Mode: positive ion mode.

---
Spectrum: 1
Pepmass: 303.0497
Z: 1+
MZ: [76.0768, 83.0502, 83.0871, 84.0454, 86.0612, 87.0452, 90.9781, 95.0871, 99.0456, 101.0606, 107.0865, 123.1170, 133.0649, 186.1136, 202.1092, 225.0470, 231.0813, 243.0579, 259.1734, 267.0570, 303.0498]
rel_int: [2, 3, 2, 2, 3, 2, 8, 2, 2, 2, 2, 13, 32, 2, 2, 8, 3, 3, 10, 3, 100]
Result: Low-mass fragments fit 101.0606 C5H9O2+. It comes off at 4.2 min.

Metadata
Organism: Zea mays
Mass spectrometer: Q-Exactive
Method: Q-Exactive LC-MS/MS
Health: healthy
Project: 3D-Maize I
Keywords: Maize, Metabolomics, LC-MS/MS
